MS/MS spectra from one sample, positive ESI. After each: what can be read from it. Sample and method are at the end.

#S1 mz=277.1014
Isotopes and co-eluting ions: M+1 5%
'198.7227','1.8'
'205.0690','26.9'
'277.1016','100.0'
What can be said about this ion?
Ion formula probably C14H17N2O2S+. Another ion of the same compound would help confirm this. (p = 0.80). Retention time: 8.0 min. CE 30.
Fragment ions: 205.0690 C12H13OS+ (C2H4N2O lost) | 277.1016 C14H17N2O2S+ precursor

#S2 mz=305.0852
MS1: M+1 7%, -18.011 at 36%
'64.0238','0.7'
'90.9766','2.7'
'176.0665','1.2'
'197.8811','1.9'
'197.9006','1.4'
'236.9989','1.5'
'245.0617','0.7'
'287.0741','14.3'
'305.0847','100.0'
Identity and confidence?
Ranked ion formulas (unconfirmed): C10H18NaO9+, score 0.44; C16H17O4S+, score 0.11. Mass differences fit H2O to 287.0741. Retention time: 8.0 min. CE 30.

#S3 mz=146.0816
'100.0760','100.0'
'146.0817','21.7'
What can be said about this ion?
Ion C6H12NO3+, likely [M+H]+ of C6H11NO3; structure open. Likely class: Carboxylic acids and derivatives. (p = 0.88). Retention time: 8.1 min. CE 30.
Fragment ions: 100.0760 C5H10NO+ (CH2O2 lost) | 146.0817 C6H12NO3+ precursor
Possible structures for C6H11NO3 [M+H]+ (probability): O=C(O)C1CCC(O)CN1 0.12 | N-(2-Carboxymethyl)-morpholine, O=C(O)CN1CCOCC1 0.05 | 2-(2-oxobutylamino)acetic acid, CCC(=O)CNCC(=O)O 0.05 | something else 0.78

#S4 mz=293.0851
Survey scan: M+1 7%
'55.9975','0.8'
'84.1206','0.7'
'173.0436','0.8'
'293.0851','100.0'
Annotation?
Ion formula probably C9H18NaO9+. Another ion of the same compound would help confirm this. Retention time: 8.2 min. CE 30.

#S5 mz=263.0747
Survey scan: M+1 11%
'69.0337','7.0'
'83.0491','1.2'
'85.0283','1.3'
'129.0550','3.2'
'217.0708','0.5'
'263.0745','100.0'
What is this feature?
Ranked ion formulas (unconfirmed): C14H15O3S+, score 0.61; C8H16NaO8+, score 0.14. Assuming C14H15O3S+: assigned ions: 129.0550 C6H9O3+, 85.0283 C4H5O2+, 83.0491 C5H7O+, 69.0337 C4H5O+. Retention time: 8.3 min. CE 30.

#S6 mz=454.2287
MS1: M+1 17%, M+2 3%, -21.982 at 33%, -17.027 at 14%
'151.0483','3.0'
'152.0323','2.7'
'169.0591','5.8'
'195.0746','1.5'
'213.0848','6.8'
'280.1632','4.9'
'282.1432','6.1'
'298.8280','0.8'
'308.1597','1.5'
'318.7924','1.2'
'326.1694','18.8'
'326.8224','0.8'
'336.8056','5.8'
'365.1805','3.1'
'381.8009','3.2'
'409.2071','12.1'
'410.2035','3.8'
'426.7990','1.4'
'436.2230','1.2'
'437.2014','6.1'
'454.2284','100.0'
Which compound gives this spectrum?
Ion formula probably C18H33N5NaO7+. (p = 0.80). Retention time: 8.4 min. CE 30.
Fragment ions: 151.0483 C5H8N2NaO2+ | 152.0323 C5H7NNaO3+ | 169.0591 C5H10N2NaO3+ | 195.0746 C7H12N2NaO3+ | 213.0848 C7H14N2NaO4+ | 282.1432 C11H21N3NaO4+ (C7H12N2O3 lost) | 308.1597 C13H23N3NaO4+ (C5H10N2O3 lost) | 326.1694 C13H25N3NaO5+ (C5H8N2O2 lost) | 365.1805 C15H26N4NaO5+ (C3H7NO2 lost) | 409.2071 C17H30N4NaO6+ (CH3NO lost) | 437.2014 C18H30N4NaO7+ (NH3 lost) | 454.2284 C18H33N5NaO7+ precursor

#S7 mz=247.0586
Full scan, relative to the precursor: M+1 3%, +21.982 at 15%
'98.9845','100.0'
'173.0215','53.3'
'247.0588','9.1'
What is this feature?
[M+H]+ of C6H15O8P, probably glycero-3-phospho-(1'-glycerol), O=P(O)(OCC(O)CO)OCC(O)CO. (p = 0.72). Retention time: 8.7 min. CE 30.
Fragment ions: 98.9845 H4O4P+ (C6H12O4 lost) | 173.0215 C3H10O6P+ (C3H6O2 lost) | 247.0588 C6H16O8P+ precursor
Possible structures for C6H15O8P [M+H]+ (probability): glycero-3-phospho-(1'-glycerol), O=P(O)(OCC(O)CO)OCC(O)CO 0.72 | O=P(O)(OCC(O)CO)OC(CO)CO 0.04 | something else 0.24

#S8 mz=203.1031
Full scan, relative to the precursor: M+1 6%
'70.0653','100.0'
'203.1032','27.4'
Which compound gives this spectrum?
Ion C8H15N2O4+, likely [M+H]+ of C8H14N2O4; structure open. (p = 1.00). Retention time: 8.7 min. CE 30.
Fragment ions: 70.0653 C4H8N+ (C4H7NO4 lost) | 203.1032 C8H15N2O4+ precursor

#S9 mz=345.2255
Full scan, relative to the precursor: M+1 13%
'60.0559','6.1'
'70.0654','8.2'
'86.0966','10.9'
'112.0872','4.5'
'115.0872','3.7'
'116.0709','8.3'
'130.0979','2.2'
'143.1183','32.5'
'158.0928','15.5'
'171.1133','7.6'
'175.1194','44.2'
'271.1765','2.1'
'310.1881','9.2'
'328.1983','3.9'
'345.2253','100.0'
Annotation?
[M+H]+ of C14H28N6O4; a weak lead is Gly-Ile-Arg, CCC(C)C(NC(=O)CN)C(=O)NC(CCCN=C(N)N)C(=O)O or something close to it. Likely class: Polypeptides. (p = 0.52). Retention time: 8.9 min. CE 30.
Fragment ions: 70.0654 C4H8N+ | 86.0966 C5H12N+ | 112.0872 C5H10N3+ | 115.0872 C5H11N2O+ | 116.0709 C5H10NO2+ | 130.0979 C5H12N3O+ | 143.1183 C7H15N2O+ | 158.0928 C6H12N3O2+ (C8H17N3O2 lost) | 171.1133 C8H15N2O2+ (C6H14N4O2 lost) | 175.1194 C6H15N4O2+ (C8H14N2O2 lost) | 271.1765 C12H23N4O3+ (C2H6N2O lost) | 310.1881 C14H24N5O3+ (H2O + NH3 lost) | 328.1983 C14H26N5O4+ (NH3 lost) | 345.2253 C14H29N6O4+ precursor

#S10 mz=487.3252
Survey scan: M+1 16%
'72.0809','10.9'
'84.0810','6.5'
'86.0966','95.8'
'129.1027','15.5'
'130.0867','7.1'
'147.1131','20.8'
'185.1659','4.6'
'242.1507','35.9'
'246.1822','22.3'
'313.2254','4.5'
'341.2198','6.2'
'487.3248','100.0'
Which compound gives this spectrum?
Ion C22H43N6O6+, likely [M+H]+ of C22H42N6O6; structure open. (p = 0.73). Retention time: 8.9 min. CE 30.
Fragment ions: 72.0809 C4H10N+ | 84.0810 C5H10N+ | 86.0966 C5H12N+ | 129.1027 C6H13N2O+ | 130.0867 C6H12NO2+ | 147.1131 C6H15N2O2+ | 185.1659 C10H21N2O+ | 242.1507 C11H20N3O3+ | 246.1822 C11H24N3O3+ | 341.2198 C16H29N4O4+ (C6H14N2O2 lost) | 487.3248 C22H43N6O6+ precursor

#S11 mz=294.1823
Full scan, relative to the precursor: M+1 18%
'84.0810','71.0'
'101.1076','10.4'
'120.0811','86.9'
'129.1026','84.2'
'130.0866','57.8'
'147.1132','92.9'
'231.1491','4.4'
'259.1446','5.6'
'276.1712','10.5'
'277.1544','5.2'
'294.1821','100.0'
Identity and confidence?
[M+H]+ of C15H23N3O3; probably phenylalanyllysine, NCCCCC(NC(=O)C(N)Cc1ccccc1)C(=O)O or a near isomer. Likely class: Carboxylic acids and derivatives. (p = 0.73). Retention time: 9.0 min. CE 30.
Fragment ions: 84.0810 C5H10N+ | 101.1076 C5H13N2+ (C10H11NO3 lost) | 120.0811 C8H10N+ (C7H14N2O3 lost) | 129.1026 C6H13N2O+ (C9H11NO2 lost) | 130.0866 C6H12NO2+ (C9H12N2O lost) | 147.1132 C6H15N2O2+ (C9H9NO lost) | 231.1491 C14H19N2O+ (CH5NO2 lost) | 259.1446 C15H19N2O2+ (H2O + NH3 lost) | 276.1712 C15H22N3O2+ (H2O lost) | 277.1544 C15H21N2O3+ (NH3 lost) | 294.1821 C15H24N3O3+ precursor
Possible structures for C15H23N3O3 [M+H]+ (probability): phenylalanyllysine, NCCCCC(NC(=O)C(N)Cc1ccccc1)C(=O)O 0.73 | something else 0.27

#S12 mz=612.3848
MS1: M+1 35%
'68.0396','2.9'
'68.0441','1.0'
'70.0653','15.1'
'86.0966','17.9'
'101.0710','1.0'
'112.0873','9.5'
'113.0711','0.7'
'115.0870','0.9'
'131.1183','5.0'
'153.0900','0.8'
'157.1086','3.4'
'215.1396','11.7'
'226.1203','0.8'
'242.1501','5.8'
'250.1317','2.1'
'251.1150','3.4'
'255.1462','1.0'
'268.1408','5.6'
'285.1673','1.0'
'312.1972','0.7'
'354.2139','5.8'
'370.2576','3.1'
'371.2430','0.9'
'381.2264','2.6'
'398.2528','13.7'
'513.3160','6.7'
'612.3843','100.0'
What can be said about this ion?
Ion formula probably C27H50N9O7+. (p = 0.56). Retention time: 9.0 min. CE 30.
Fragment ions: 70.0653 C4H8N+ | 86.0966 C5H12N+ | 101.0710 C4H9N2O+ | 112.0873 C5H10N3+ | 113.0711 C5H9N2O+ | 115.0870 C5H11N2O+ | 131.1183 C6H15N2O+ | 157.1086 C6H13N4O+ | 215.1396 C10H19N2O3+ | 242.1501 C11H20N3O3+ | 250.1317 C13H18N2O3+• | 251.1150 C11H15N4O3+ | 255.1462 C11H19N4O3+ | 268.1408 C11H18N5O3+ | 312.1972 C20H26NO2+ | 354.2139 C16H28N5O4+ | 370.2576 C16H32N7O3+ | 371.2430 C20H35O6+ | 398.2528 C17H32N7O4+ | 513.3160 C22H41N8O6+ (C5H9NO lost) | 612.3843 C27H50N9O7+ precursor

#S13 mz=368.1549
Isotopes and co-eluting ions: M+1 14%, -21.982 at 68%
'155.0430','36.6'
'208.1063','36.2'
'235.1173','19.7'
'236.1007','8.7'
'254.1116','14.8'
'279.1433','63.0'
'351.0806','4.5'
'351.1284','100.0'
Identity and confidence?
Mass differences fit NH3 to 351.1284. Retention time: 9.1 min. CE 30.

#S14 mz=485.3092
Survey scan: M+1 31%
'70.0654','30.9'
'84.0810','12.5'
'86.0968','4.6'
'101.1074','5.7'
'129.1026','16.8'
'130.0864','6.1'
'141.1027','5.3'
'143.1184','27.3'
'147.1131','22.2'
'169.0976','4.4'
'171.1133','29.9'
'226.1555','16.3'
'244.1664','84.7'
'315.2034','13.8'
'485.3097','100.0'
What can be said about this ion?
Ranked ion formulas (unconfirmed): C22H41N6O6+, score 0.42. By mass alone: 171.1133 C8H15N2O2+, 169.0976 C8H13N2O2+, 147.1131 C6H15N2O2+, 143.1184 C7H15N2O+, 141.1027 C7H13N2O+, 130.0864 C6H12NO2+, 129.1026 C6H13N2O+, 101.1074 C5H13N2+, 86.0968 C5H12N+, 84.0810 C5H10N+, 70.0654 C4H8N+. Possible markers: 70.0654 (proline immonium). Retention time: 9.1 min. CE 30.

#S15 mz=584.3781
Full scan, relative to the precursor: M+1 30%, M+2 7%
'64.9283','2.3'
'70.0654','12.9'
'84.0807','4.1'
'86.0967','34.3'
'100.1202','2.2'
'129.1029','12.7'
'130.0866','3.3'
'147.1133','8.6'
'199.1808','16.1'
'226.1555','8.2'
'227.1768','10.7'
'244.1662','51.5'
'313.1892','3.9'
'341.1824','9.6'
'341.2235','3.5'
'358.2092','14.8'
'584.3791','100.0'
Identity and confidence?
By mass alone: 147.1133 C6H15N2O2+, 130.0866 C6H12NO2+, 129.1029 C6H13N2O+, 86.0967 C5H12N+, 84.0807 C5H10N+, 70.0654 C4H8N+. Possible markers: 86.0967 (leucine or isoleucine immonium), 70.0654 (proline immonium). Retention time: 9.1 min. CE 30.

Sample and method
Species: Homo sapiens
Instrument: Thermo Q Exactive Plus Orbitrap
Time: time point 5
Material: jejunum lumen supernatant
Method: HILIC, positive mode
This injection: factor: Time point 5
Title: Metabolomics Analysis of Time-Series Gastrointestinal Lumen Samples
